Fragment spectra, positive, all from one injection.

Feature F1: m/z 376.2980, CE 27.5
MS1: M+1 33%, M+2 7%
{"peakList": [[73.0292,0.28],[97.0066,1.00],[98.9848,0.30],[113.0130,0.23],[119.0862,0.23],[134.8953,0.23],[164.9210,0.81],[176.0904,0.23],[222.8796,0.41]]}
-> Composition C22H43KNO+; not identified further. This ion alone may not settle the call. Some main peaks are unassigned, so the spectrum may be mixed. RT = 6.8 min

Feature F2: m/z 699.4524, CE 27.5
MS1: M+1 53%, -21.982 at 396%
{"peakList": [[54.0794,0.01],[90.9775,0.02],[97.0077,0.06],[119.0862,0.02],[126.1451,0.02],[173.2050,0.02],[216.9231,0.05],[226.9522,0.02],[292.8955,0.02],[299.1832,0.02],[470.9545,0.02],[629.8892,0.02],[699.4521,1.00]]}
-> Tentative composition C43H65NaO4P+. This ion alone may not settle the call. RT = 8.6 min

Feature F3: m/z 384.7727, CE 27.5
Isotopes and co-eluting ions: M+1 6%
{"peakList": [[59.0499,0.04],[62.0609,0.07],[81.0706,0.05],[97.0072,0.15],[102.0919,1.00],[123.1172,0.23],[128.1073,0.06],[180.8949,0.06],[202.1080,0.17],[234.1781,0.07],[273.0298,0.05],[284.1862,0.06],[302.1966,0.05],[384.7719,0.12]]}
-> Small ions: 128.1073 C7H14NO+, 123.1172 C9H15+, 102.0919 C5H12NO+. No formula scored well. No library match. RT = 11.3 min

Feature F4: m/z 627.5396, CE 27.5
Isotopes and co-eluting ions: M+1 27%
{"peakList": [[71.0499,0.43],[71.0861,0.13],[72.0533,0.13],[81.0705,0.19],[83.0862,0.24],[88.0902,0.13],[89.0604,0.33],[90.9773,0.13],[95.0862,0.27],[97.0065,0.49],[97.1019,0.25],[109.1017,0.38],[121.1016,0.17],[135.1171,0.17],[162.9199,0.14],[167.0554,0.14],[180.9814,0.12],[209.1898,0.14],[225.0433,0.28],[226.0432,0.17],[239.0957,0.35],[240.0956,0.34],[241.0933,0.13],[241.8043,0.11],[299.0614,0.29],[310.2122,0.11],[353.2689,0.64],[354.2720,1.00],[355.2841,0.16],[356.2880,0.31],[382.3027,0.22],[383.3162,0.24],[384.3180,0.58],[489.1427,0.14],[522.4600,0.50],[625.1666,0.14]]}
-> Tentative composition C37H72NO6+. The selected precursor is its M+1 isotope peak. RT = 12.7 min

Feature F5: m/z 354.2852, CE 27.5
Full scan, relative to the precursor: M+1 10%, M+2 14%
{"peakList": [[59.0501,0.19,"C3H7O+"],[80.9485,0.09],[82.9456,0.16],[87.0447,0.12,"C4H7O2+"],[88.1126,0.07],[90.9773,0.25],[97.0080,0.10],[101.0603,0.08,"C5H9O2+"],[101.0968,0.05,"C6H13O+"],[103.0759,1.00,"C5H11O2+"],[158.9644,0.09],[163.1328,0.07,"C8H19O3+"],[200.8488,0.05]]}
-> [M+NH4]+ of C17H36O6; best candidate, uncertain: CCCCOCCOCCOCOCCOCCOCCCC. RT = 13.0 min.
Possible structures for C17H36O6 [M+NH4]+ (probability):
60% CCCCOCCOCCOCOCCOCCOCCCC
40% none of these

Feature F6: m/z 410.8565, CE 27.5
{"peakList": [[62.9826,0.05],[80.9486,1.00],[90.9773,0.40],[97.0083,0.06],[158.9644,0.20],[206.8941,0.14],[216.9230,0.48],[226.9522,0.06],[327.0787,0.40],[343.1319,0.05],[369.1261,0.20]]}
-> Reads as salt cluster ion (C4H4O8Cl2Na7+). RT = 13.1 min

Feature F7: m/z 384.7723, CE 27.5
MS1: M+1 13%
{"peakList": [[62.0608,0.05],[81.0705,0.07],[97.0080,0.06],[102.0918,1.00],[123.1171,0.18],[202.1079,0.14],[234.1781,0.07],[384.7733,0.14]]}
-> Small ions: 123.1171 C9H15+, 102.0918 C5H12NO+, 81.0705 C6H9+. No formula scored well. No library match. RT = 14.9 min

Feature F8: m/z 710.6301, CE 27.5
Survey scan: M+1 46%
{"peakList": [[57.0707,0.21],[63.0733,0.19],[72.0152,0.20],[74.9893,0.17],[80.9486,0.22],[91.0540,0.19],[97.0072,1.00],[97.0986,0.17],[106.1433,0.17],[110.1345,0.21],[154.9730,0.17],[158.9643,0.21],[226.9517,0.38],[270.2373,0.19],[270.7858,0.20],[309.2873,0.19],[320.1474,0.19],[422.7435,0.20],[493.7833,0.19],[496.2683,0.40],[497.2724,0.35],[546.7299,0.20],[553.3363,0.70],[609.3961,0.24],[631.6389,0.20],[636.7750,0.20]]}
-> Tentative composition C43H84NO6+. A better scan would help confirm this. Some main peaks are unassigned, so the spectrum may be mixed. RT = 15.3 min

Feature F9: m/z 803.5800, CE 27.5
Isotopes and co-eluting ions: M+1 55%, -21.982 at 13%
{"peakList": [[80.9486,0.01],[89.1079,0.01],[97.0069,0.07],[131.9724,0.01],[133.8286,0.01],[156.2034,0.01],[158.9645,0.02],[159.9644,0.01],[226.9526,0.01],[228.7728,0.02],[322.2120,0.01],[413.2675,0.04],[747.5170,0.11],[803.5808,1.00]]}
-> Precursor loses C4H8 to 747.5170. Small ions: 89.1079 C4H13N2+. No formula scored well. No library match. RT = 15.7 min

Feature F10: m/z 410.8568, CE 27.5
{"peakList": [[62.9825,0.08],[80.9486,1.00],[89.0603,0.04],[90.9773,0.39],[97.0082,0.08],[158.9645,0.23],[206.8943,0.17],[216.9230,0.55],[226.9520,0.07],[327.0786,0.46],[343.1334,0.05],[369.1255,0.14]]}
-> Reads as salt cluster ion (C4H4O8Cl2Na7+). RT = 17.8 min

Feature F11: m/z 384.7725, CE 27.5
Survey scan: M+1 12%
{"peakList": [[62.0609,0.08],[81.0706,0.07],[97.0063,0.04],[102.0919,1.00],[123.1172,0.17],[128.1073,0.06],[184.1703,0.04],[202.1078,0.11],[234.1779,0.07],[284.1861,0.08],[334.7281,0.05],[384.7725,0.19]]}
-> Small ions: 128.1073 C7H14NO+, 123.1172 C9H15+, 102.0919 C5H12NO+. No formula scored well. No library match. RT = 18.8 min

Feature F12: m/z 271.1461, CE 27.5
{"peakList": [[57.0708,0.37,"C4H9+"],[135.0031,0.41],[159.0209,1.00,"C6H8O3P+"],[215.0836,0.18,"C10H16O3P+ (C4H8 lost)"],[219.0785,0.26]]}
-> Tentative composition C14H24O3P+. This spectrum alone may not be enough to confirm it. The spectrum may be mixed. RT = 18.9 min.
Possible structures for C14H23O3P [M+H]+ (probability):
23% (2,4-ditert-butylphenyl) dihydrogen phosphite, CC(C)(C)c1ccc(OP(O)O)c(C(C)(C)C)c1
77% none of these

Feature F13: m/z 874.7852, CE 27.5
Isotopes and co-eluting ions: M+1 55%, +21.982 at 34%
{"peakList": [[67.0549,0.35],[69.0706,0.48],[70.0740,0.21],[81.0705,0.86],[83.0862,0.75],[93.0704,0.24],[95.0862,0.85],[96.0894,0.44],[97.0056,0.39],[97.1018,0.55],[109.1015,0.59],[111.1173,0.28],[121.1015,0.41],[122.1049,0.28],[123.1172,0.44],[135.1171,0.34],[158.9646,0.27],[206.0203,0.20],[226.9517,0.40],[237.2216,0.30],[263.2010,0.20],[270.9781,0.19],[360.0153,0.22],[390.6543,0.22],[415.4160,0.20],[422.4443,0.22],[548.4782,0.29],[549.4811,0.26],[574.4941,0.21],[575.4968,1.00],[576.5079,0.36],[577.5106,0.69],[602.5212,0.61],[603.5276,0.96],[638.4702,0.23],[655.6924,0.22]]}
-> Tentative composition C55H104NO6+. RT = 19.2 min

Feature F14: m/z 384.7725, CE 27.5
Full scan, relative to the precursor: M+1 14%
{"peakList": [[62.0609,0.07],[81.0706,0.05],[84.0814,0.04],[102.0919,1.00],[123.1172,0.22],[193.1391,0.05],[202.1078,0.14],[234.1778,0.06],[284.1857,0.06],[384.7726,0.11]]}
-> Small ions: 123.1172 C9H15+, 102.0919 C5H12NO+. No formula scored well. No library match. RT = 19.8 min

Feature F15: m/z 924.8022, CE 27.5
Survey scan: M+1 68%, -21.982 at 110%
{"peakList": [[67.0551,0.54,"C5H7+"],[69.0706,0.35,"C5H9+"],[71.0862,0.25,"C5H11+"],[79.0548,0.20,"C6H7+"],[81.0706,0.86,"C6H9+"],[83.0862,0.51,"C6H11+"],[85.1017,0.36,"C6H13+"],[91.0548,0.34,"C7H7+"],[93.0704,0.25,"C7H9+"],[95.0861,0.71,"C7H11+"],[97.0082,0.19],[97.1017,0.28,"C7H13+"],[105.0704,0.17,"C8H9+"],[107.0860,0.26,"C8H11+"],[109.1016,0.65,"C8H13+"],[117.0702,0.18,"C9H9+"],[119.0859,0.20,"C9H11+"],[121.1014,0.38,"C9H13+"],[123.1171,0.26,"C9H15+"],[131.0858,0.25,"C10H11+"],[133.1012,0.19,"C10H13+"],[135.1171,0.38,"C10H15+"],[145.1013,0.21,"C11H13+"],[149.1325,0.21,"C11H17+"],[159.1172,0.16,"C12H15+"],[171.1171,0.14,"C13H15+"],[173.1327,0.20,"C13H17+"],[201.1643,0.22,"C15H21+"],[226.9519,0.18],[265.2528,0.34,"C18H33O+"],[313.2530,0.26,"C22H33O+"],[313.2733,0.16],[339.2892,0.36,"C21H39O3+"],[577.5198,1.00,"C37H69O4+"],[625.5191,0.50,"C39H70NaO4+"],[651.5346,0.58,"C41H72NaO4+"]]}
-> Tentative composition C57H107NNaO6+. This ion alone may not settle the call. RT = 20.1 min

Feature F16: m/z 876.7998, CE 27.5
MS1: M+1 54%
{"peakList": [[67.0551,0.38,"C5H7+"],[69.0707,0.42,"C5H9+"],[71.0864,0.30,"C5H11+"],[81.0706,0.72,"C6H9+"],[82.0740,0.22],[83.0863,0.61,"C6H11+"],[84.0896,0.14],[85.1018,0.21,"C6H13+"],[95.0862,0.72,"C7H11+"],[96.0895,0.17],[97.1018,0.37,"C7H13+"],[98.1052,0.14],[109.1016,0.55,"C8H13+"],[110.1050,0.18],[111.1174,0.21,"C8H15+"],[121.1016,0.38,"C9H13+"],[122.1049,0.13],[123.1173,0.39,"C9H15+"],[135.1171,0.37,"C10H15+"],[136.1203,0.14],[137.1329,0.20,"C10H17+"],[149.1326,0.20,"C11H17+"],[216.9230,0.24],[226.9518,0.15],[237.2217,0.14,"C16H29O+"],[265.2532,0.19,"C18H33O+"],[266.2566,0.16],[575.5045,0.27,"C37H67O4+"],[576.5080,1.00],[577.5124,0.98],[578.5213,0.42],[579.5266,0.48],[602.5249,0.36],[603.5273,0.59],[604.5381,0.28],[605.5438,0.49]]}
-> Composition C55H106NO6+; not identified further. RT = 20.5 min

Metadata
Mass spectrometer: Thermo Q Exactive Orbitrap
This injection: run type: blank; method: hexane phase; reversed phase C18; positive mode
Title: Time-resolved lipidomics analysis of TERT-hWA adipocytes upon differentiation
